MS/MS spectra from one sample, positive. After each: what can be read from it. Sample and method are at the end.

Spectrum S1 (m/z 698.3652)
113.060[3271] (C6H9O2+)
135.080[1461] (C9H11O+)
143.070[7471] (C7H11O3+)
143.118[2603] (C7H15N2O+)
173.096[10000] (C12H13O+)
259.133[6382] (C16H19O3+)
277.143[921] (C16H21O4+)
305.153[5239] (C21H21O2+)
495.238[817] (C29H35O7+)
637.349[2466] (C36H49N2O8+ loss of CH3NO2)
What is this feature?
Best ion formula, uncertain: C37H52N3O10+. (p = 0.59). Eluted at 351 s.

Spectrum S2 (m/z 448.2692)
95.086[444] (C7H11+)
109.065[717] (C7H9O+)
111.081[321]
127.075[409] (C7H11O2+)
139.075[2186] (C8H11O2+)
167.070[10000] (C9H11O3+)
185.081[2051] (C9H13O4+)
318.134[2247] (C17H20NO5+)
336.144[6011] (C17H22NO6+)
448.270[5986] (C25H38NO6+ precursor)
Best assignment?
Likely formula C25H37NO6 ([M+H]+, ion C25H38NO6+). (p = 0.75). Eluted at 341 s.

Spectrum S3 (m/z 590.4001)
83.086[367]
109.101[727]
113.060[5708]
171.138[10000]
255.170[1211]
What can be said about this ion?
Small ions: 109.101 C8H13+. Formula candidates: C29H56N3O9+ (score 0.17, explains 100%). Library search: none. Eluted at 342 s.

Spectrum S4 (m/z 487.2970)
263.047[4104] (C13H12O4P+)
319.109[5254] (C17H20O4P+)
375.172[10000] (C21H28O4P+)
431.235[1898] (C25H36O4P+ loss of C4H8)
Which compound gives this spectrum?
Tentatively CC(C)(C)c1cc2c(c(C(C)(C)C)c1)OP(=O)(O)Oc1c(cc(C(C)(C)C)cc1C(C)(C)C)C2 (C29H43O4P, [M+H]+). (p = 0.54). Eluted at 354 s.
Candidates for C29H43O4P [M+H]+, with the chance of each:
CC(C)(C)c1cc2c(c(C(C)(C)C)c1)OP(=O)(O)Oc1c(cc(C(C)(C)C)cc1C(C)(C)C)C2 54%
CC(C)(C)c1ccc2c(C(C)(C)C)c1Cc1c(C(C)(C)C)ccc(c1C(C)(C)C)OP(=O)(O)O2 4%
COP1(=O)Oc2c(cc(C(C)(C)C)cc2C(C)(C)C)-c2cc(C(C)(C)C)cc(C(C)(C)C)c2O1 4%
CC(C)(C)c1cc2c(c(C(C)(C)C)c1)Cc1c(cc(C(C)(C)C)cc1C(C)(C)C)OP(=O)(O)O2 4%
not listed 34%

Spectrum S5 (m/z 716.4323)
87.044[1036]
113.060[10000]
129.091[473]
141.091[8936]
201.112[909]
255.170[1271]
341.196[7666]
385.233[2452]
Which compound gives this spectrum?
Small ions: 87.044 C4H7O2+. Formula candidates: C35H62N3O12+ (score 0.08, explains 100%). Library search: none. Eluted at 348 s.

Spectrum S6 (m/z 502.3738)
89.060[10000]
101.060[2386] (C5H9O2+)
121.065[5908] (C8H9O+)
133.086[7212]
141.091[3135] (C8H13O2+)
165.091[4731] (C10H13O2+)
247.206[2690] (C17H27O+)
291.232[3860]
359.207[4741] (C18H31O7+)
485.347[2295] (C27H49O7+ loss of NH3)
What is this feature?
Tentatively CCCCCCCCCc1ccc(OCCOCCOCCOCCOCCOCCO)cc1 or a related isomer (C27H48O7, [M+NH4]+). (p = 0.51). Eluted at 337 s.
Candidates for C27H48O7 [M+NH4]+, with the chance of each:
CCCCCCC(C)(C)c1ccc(OCCOCCOCCOCCOCCOCCO)cc1 21%
CCCCCCCCCc1ccc(OCCOCCOCCOCCOCCOCCO)cc1 14%
not listed 65%

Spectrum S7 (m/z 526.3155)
89.060[2310]
133.086[1375]
151.112[2487] (C10H15O+)
178.086[5698] (C10H12NO2+)
180.102[1588] (C10H14NO2+)
192.102[10000] (C11H14NO2+)
330.206[1940] (C20H28NO3+)
358.202[8062] (C21H28NO4+)
480.275[6562] (C29H38NO5+ loss of C2H6O)
526.316[9937] (C31H44NO6+ precursor)
Annotation?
Best ion formula, uncertain: C31H44NO6+. (p = 0.79). Eluted at 364 s.

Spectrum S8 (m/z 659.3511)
89.060[657] (C4H9O2+)
113.060[1908] (C6H9O2+)
133.086[425] (C6H13O3+)
319.199[545] (C16H28N2NaO3+)
321.178[1506] (C15H26N2NaO4+)
405.236[437] (C20H34N2NaO5+)
407.215[4390] (C19H32N2NaO6+)
449.262[376]
493.252[10000]
659.352[1360] (C33H52N2NaO10+ precursor)
Which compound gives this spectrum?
Likely formula C33H52N2O10 ([M+Na]+, ion C33H52N2NaO10+). (p = 0.86). Eluted at 355 s.

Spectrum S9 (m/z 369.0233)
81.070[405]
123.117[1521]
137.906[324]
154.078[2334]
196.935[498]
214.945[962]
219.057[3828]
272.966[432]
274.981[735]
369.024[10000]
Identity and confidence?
Small ions: 123.117 C9H15+, 81.070 C6H9+. Formula: undetermined. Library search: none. Eluted at 343 s.

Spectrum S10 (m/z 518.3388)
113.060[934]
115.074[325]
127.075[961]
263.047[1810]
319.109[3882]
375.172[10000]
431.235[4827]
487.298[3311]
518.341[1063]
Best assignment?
Losses from the precursor: CH5N to 487.298. Formula candidates: C32H44N3O3+ (score 0.10, explains 93%). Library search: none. Eluted at 365 s.

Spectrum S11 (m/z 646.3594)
113.060[10000] (C6H9O2+)
123.117[641] (C9H15+)
164.071[1281] (C9H10NO2+)
192.102[7832] (C11H14NO2+)
600.316[767] (C33H46NO9+ loss of C2H6O)
618.327[1000] (C33H48NO10+ loss of C2H4)
646.359[4221] (C35H52NO10+ precursor)
What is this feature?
Ion formula C35H52NO10+; adduct and structure open. A better scan would help confirm this. (p = 0.96). Eluted at 373 s.

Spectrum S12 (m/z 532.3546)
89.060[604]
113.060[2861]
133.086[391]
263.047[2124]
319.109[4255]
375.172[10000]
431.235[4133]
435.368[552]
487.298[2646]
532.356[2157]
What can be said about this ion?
Best ion formula, uncertain: C24H54NO9S+. A better scan would help confirm this. Eluted at 366 s.

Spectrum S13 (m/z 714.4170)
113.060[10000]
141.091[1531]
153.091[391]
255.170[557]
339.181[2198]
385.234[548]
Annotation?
Formula candidates: C35H60N3O12+ (score 0.11, explains 100%). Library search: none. Eluted at 341 s.

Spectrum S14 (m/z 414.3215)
85.101[1965] (C6H13+)
89.060[4543]
93.070[714] (C7H9+)
121.065[6665] (C8H9O+)
133.086[2539]
165.091[4470] (C10H13O2+)
177.112[633]
209.117[1221] (C12H17O3+)
271.154[10000] (C14H23O5+)
397.295[687] (C23H41O5+ loss of NH3)
What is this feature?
Likely formula C23H40O5 ([M+NH4]+, ion C23H44NO5+). (p = 1.00). Eluted at 337 s.
Candidates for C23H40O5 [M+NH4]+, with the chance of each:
CCCCCCC(C)(C)c1ccc(OCCOCCOCCOCCO)cc1 30%
not listed 70%

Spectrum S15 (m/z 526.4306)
89.060[2666]
109.101[1487] (C8H13+)
113.060[1149] (C6H9O2+)
123.117[1140] (C9H15+)
133.086[2323]
178.086[3552] (C10H12NO2+)
192.102[5732] (C11H14NO2+)
327.201[1290] (C14H31O8+)
358.202[10000]
480.275[7651]
Which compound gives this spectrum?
Best ion formula, uncertain: C27H60NO8+. A better scan would help confirm this. (p = 0.85). Eluted at 361 s.

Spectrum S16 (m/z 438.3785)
89.060[10000]
107.070[317]
133.086[7441]
151.097[671] (C6H15O4+)
177.112[1164]
195.123[544] (C8H19O5+)
239.149[8164] (C10H23O6+)
What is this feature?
Likely formula C23H48O6 ([M+NH4]+, ion C23H52NO6+). Class: Organooxygen compounds. (p = 0.89). Eluted at 362 s.
Candidates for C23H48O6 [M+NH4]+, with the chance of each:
2-[2-[2-[2-(2-tridecoxyethoxy)ethoxy]ethoxy]ethoxy]ethanol, CCCCCCCCCCCCCOCCOCCOCCOCCOCCO 20%
CCCCCCCCCCCC(C)OCCOCCOCCOCCOCCO (in silico) 11%
not listed 69%

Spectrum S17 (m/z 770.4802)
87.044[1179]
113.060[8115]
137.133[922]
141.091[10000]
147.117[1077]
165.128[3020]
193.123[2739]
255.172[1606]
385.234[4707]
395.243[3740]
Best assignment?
Small ions: 165.128 C11H17O+, 147.117 C11H15+, 141.091 C8H13O2+, 137.133 C10H17+, 113.060 C6H9O2+, 87.044 C4H7O2+. Formula: undetermined. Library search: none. Eluted at 374 s.

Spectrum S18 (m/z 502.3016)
87.044[712] (C4H7O2+)
89.060[789] (C4H9O2+)
101.060[5981] (C5H9O2+)
113.060[377]
121.065[528] (C8H9O+)
133.086[490] (C6H13O3+)
141.091[10000] (C8H13O2+)
173.117[2185] (C9H17O3+)
187.097[492] (C9H15O4+)
241.143[1156] (C13H21O4+)
Which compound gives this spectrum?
Best ion formula, uncertain: C25H44NO9+. (p = 0.80). Eluted at 340 s.

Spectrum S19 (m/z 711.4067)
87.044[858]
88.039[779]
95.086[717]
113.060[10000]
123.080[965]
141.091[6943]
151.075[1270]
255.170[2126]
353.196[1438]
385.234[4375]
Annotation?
Small ions: 95.086 C7H11+, 88.039 C3H6NO2+, 87.044 C4H7O2+. Formula candidates: C36H59N2O12+ (score 0.21, explains 100%). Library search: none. Eluted at 355 s.

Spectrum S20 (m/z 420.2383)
87.044[3086] (C4H7O2+)
101.060[1030] (C5H9O2+)
141.091[10000] (C8H13O2+)
234.112[473] (C13H16NO3+)
262.143[1201] (C15H20NO3+)
374.196[8799] (C21H28NO5+ loss of C2H6O)
392.207[3396] (C21H30NO6+ loss of C2H4)
420.237[1254] (C23H34NO6+ precursor)
Which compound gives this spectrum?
Best ion formula, uncertain: C23H34NO6+. (p = 0.81). Eluted at 338 s.

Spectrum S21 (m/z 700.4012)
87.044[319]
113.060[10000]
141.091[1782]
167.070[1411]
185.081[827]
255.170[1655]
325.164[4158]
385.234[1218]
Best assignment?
Formula candidates: C34H58N3O12+ (score 0.13, explains 100%). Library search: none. Eluted at 336 s.

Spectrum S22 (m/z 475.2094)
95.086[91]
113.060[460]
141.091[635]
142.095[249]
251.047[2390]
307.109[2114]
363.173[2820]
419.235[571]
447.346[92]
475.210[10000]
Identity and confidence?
Small ions: 141.091 C8H13O2+, 113.060 C6H9O2+. Formula: undetermined. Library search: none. Eluted at 375 s.

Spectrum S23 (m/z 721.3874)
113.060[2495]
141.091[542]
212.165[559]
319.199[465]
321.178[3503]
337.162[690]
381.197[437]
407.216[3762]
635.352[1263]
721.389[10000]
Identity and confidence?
Formula: undetermined. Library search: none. Eluted at 348 s.

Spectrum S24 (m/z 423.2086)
141.091[558]
142.094[572]
219.057[2137]
311.083[7192] (C18H16O3P+)
367.146[10000] (C22H24O3P+ loss of C4H8)
377.205[1055]
395.216[588]
423.208[6128] (C26H32O3P+ precursor)
What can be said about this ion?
Tentatively 2,6-ditert-butyl-4-diphenylphosphoryloxyphenol, CC(C)(C)c1cc(OP(=O)(c2ccccc2)c2ccccc2)cc(C(C)(C)C)c1O or a related isomer (C26H31O3P, [M+H]+). (p = 0.50). Eluted at 338 s.
Candidates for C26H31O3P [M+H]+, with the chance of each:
2,6-ditert-butyl-4-diphenylphosphoryloxyphenol, CC(C)(C)c1cc(OP(=O)(c2ccccc2)c2ccccc2)cc(C(C)(C)C)c1O 37%
not listed 63%

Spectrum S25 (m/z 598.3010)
143.070[10000] (C7H11O3+)
173.096[4436] (C12H13O+)
191.107[482] (C12H15O2+)
211.097[1667] (C11H15O4+)
259.133[755] (C16H19O3+)
277.143[1209] (C16H21O4+)
305.153[527] (C21H21O2+)
495.238[512] (C29H35O7+)
Identity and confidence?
Tentatively C=C(C)C(=O)OCC(O)COc1ccc(C(C)(C)c2ccc(OCC(COC(=O)C(=C)C)OC(=O)C(=C)C)cc2)cc1 (C33H40O9, [M+NH4]+). Class: Benzene and substituted derivatives. (p = 0.70). Eluted at 360 s.
Candidates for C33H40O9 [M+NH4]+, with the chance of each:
C=C(C)C(=O)OCC(O)COc1ccc(C(C)(C)c2ccc(OCC(COC(=O)C(=C)C)OC(=O)C(=C)C)cc2)cc1 70%
C=C(C)OC(=O)CC(O)COc1ccc(C(C)(C)c2ccc(OCC(COC(=O)C(=C)C)OC(=O)C(=C)C)cc2)cc1 5%
not listed 25%

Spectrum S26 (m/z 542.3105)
87.044[891] (C4H7O2+)
101.060[6353] (C5H9O2+)
113.060[3892] (C6H9O2+)
140.144[904]
141.091[10000] (C8H13O2+)
158.154[1252] (C9H20NO+)
173.117[2883] (C9H17O3+)
177.091[546] (C11H13O2+)
203.062[1089]
340.322[1859]
Best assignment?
Likely formula C31H40O7 ([M+NH4]+, ion C31H44NO7+). A better scan would help confirm this. (p = 0.74). Eluted at 362 s.

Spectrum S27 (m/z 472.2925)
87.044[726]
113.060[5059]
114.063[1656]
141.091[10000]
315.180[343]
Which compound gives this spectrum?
Small ions: 87.044 C4H7O2+. Formula candidates: C24H42NO8+ (score 0.09, explains 81%). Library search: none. Eluted at 353 s.

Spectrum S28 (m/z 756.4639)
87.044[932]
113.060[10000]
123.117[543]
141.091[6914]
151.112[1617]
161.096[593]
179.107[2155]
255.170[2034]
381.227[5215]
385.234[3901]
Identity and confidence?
Small ions: 123.117 C9H15+, 87.044 C4H7O2+. Formula candidates: C38H66N3O12+ (score 0.12, explains 98%). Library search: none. Eluted at 368 s.

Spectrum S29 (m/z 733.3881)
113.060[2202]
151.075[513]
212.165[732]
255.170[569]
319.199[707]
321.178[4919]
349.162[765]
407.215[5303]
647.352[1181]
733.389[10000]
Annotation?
Formula: undetermined. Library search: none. Eluted at 354 s.

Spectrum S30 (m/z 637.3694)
88.039[1719] (C3H6NO2+)
113.060[10000] (C6H9O2+)
123.117[337]
255.170[3264] (C13H23N2O3+)
279.159[314]
385.234[7275] (C19H33N2O6+)
Annotation?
Likely formula C33H52N2O10 ([M+H]+, ion C33H53N2O10+). A better scan would help confirm this. (p = 0.74). Eluted at 355 s.

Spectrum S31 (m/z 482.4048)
89.060[10000]
123.117[375]
133.086[6934]
141.091[534] (C8H13O2+)
177.112[2228]
195.123[486] (C8H19O5+)
239.149[440] (C10H23O6+)
283.175[6543] (C12H27O7+)
Which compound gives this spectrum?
Likely formula C25H52O7 ([M+NH4]+, ion C25H56NO7+). (p = 0.88). Eluted at 361 s.
Candidates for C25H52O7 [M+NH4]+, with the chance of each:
CCCCCCCCCCCCCOCCOCCOCCOCCOCCOCCO 27%
CCCCCCCCCCCC(C)OCCOCCOCCOCCOCCOCCO (in silico) 8%
not listed 65%

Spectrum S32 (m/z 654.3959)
88.039[933] (C3H6NO2+)
113.060[10000] (C6H9O2+)
123.117[369]
255.170[3257] (C13H23N2O3+)
279.159[331]
385.233[7183] (C19H33N2O6+)
Identity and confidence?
Best ion formula, uncertain: C33H56N3O10+. (p = 0.80). Eluted at 353 s.

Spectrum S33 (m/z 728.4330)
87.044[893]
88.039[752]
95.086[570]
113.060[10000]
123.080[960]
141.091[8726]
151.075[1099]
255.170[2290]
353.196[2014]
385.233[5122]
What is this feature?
Small ions: 95.086 C7H11+, 88.039 C3H6NO2+, 87.044 C4H7O2+. Formula candidates: C36H62N3O12+ (score 0.15, explains 100%). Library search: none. Eluted at 355 s.

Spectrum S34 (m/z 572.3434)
83.086[674] (C6H11+)
87.044[354]
95.086[988] (C7H11+)
113.060[10000] (C6H9O2+)
123.080[1871] (C8H11O+)
127.075[392]
141.091[688] (C8H13O2+)
151.075[1461] (C9H11O2+)
169.086[774] (C9H13O3+)
337.201[416] (C19H29O5+)
What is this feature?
Likely formula C29H46O10 ([M+NH4]+, ion C29H50NO10+). (p = 0.87). Eluted at 361 s.

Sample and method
Species: Homo sapiens
Instrument: Q Exactive
Study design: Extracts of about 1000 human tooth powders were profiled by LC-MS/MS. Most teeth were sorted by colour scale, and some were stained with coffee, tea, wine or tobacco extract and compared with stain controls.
Clinical group: no disease reported
Method: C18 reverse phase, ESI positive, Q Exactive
Material: tooth powder
Extract: methanol-water (1:1)
Title: phase2 1000 teeth
